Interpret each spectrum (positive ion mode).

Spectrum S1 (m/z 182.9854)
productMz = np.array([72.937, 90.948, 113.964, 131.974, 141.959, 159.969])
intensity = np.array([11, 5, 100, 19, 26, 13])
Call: Likely inorganic or metal-containing ion. (p = 0.80). Eluted at 9.2 min.

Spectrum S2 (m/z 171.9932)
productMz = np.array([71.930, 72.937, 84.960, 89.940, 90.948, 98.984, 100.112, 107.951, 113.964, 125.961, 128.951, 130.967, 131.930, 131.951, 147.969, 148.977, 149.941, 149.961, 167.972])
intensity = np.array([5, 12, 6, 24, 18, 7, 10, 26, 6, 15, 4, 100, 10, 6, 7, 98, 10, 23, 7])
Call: Likely inorganic or metal-containing ion. (p = 0.80). Eluted at 9.2 min.

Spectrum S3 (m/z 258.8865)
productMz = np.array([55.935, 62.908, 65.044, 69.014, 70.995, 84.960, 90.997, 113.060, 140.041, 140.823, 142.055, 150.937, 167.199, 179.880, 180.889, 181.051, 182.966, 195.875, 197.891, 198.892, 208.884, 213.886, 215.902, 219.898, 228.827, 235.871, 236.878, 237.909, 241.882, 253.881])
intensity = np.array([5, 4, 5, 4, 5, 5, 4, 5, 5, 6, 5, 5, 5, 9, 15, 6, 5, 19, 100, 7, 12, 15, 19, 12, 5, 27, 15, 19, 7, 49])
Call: Likely inorganic or metal-containing ion. (p = 0.80). Eluted at 9.2 min.

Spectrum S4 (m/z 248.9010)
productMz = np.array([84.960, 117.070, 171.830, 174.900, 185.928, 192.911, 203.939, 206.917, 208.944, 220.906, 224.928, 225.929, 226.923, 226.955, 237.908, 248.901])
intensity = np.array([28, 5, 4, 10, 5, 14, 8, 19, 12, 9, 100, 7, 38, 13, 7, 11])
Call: Likely inorganic or metal-containing ion. (p = 0.80). Eluted at 9.2 min.

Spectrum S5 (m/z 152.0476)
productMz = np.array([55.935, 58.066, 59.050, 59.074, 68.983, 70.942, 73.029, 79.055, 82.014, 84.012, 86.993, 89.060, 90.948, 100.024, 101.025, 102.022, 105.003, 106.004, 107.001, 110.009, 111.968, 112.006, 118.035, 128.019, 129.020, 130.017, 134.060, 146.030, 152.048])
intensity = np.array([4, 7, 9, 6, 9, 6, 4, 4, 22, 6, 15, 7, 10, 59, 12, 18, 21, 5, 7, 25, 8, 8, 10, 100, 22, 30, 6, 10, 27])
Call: Small ions: 89.060 C4H9O2+, 59.050 C3H7O+, 58.066 C3H8N+. Eluted at 9.2 min.

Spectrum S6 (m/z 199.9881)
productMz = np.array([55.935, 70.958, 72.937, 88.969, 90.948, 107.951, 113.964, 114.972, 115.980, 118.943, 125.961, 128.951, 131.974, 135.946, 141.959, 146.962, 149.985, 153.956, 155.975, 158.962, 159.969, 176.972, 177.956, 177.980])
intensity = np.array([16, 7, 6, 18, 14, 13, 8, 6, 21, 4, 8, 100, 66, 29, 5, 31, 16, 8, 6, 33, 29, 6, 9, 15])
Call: Likely inorganic or metal-containing ion. (p = 0.80). Eluted at 9.2 min.

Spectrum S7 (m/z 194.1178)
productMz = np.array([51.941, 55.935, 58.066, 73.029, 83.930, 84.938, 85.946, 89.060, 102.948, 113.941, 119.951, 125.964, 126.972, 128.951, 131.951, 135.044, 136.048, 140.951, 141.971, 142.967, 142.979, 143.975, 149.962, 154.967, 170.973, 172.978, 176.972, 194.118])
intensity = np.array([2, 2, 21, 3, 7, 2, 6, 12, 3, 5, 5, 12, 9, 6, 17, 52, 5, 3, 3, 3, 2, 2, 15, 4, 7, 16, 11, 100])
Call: Tentative composition C11H16NO2+. Eluted at 9.2 min.

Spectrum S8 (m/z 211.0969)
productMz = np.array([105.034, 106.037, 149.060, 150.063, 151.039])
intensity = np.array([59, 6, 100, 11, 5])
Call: [M+H]+ of C11H14O4; a weak lead is 2-(2-Hydroxyethoxy)ethyl benzoate, O=C(OCCOCCO)c1ccccc1 or something close to it. Class: Benzene and substituted derivatives. (p = 0.52). Eluted at 9.2 min.
Structure candidates for C11H14O4 [M+H]+, most likely first: 2-(2-Hydroxyethoxy)ethyl benzoate, O=C(OCCOCCO)c1ccccc1, p=0.44; other, p=0.56
Peak formulas, by exact mass: 151.039 C8H7O3+ (C3H8O lost); 149.060 C9H9O2+ (C2H6O2 lost); 105.034 C7H5O+

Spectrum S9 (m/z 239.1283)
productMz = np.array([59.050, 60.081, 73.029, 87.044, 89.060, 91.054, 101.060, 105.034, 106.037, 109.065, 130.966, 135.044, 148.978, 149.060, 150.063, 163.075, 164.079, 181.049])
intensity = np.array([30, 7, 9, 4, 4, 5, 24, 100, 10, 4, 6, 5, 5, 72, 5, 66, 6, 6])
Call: Likely formula C13H18O4 ([M+H]+, ion C13H19O4+). (p = 0.71). Eluted at 9.3 min.
Peak formulas, by exact mass: 181.049 C9H9O4+ (C4H10 lost); 163.075 C10H11O2+ (C3H8O2 lost); 149.060 C9H9O2+ (C4H10O2 lost); 135.044 C8H7O2+; 109.065 C7H9O+; 105.034 C7H5O+; 101.060 C5H9O2+; 91.054 C7H7+; 89.060 C4H9O2+; 87.044 C4H7O2+; 73.029 C3H5O2+; 59.050 C3H7O+

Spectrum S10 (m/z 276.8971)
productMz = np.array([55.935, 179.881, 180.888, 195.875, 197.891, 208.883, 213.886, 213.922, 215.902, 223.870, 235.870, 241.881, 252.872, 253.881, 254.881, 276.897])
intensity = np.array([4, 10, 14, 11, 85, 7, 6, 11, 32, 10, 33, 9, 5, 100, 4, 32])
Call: Likely inorganic or metal-containing ion. (p = 0.80). Eluted at 9.3 min.

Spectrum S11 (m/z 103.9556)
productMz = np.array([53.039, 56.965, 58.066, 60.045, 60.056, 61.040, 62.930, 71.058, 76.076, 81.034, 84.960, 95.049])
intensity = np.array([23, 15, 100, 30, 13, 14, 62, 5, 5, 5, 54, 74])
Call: Not annotated. Eluted at 9.3 min.

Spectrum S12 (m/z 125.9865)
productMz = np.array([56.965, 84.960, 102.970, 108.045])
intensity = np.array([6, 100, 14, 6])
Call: Probably not a sample metabolite as such: calcium adduct ion, CaC3H4NO2+. (p = 0.65). Eluted at 9.3 min.

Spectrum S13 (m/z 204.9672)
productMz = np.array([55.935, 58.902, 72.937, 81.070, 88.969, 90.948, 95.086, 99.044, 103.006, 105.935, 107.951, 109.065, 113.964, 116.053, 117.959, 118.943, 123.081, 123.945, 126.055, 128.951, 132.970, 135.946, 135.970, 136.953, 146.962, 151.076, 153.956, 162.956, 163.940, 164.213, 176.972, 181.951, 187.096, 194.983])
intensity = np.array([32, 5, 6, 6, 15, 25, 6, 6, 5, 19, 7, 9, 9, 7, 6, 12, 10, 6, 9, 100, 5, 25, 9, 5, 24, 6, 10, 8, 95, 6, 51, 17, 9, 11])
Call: Likely inorganic or metal-containing ion. (p = 0.80). Eluted at 9.3 min.

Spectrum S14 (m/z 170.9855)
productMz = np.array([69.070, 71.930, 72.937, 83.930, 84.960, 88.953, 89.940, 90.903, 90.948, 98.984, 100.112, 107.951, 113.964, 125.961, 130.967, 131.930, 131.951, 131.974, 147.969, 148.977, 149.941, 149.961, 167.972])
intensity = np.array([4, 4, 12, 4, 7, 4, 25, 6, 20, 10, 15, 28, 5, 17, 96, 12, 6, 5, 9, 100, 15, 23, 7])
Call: Likely inorganic or metal-containing ion. (p = 0.80). Eluted at 9.3 min.

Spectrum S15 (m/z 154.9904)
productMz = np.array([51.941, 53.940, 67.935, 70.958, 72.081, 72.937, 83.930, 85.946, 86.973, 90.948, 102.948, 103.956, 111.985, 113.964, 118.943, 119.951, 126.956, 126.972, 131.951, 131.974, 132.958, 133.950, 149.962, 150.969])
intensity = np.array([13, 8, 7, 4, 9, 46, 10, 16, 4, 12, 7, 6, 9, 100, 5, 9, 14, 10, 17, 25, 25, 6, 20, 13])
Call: Likely inorganic or metal-containing ion. (p = 0.80). Eluted at 9.3 min.

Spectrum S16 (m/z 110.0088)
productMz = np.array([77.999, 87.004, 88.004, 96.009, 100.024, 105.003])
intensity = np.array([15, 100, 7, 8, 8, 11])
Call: Probably not a sample metabolite as such: magnesium adduct ion, MgC3H4NO2+. (p = 0.94). Eluted at 9.3 min.

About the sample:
Mass spectrometer: Q Exactive
Run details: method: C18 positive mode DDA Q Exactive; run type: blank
Dataset: Maternal Infant Mouse Antibiotics
Repository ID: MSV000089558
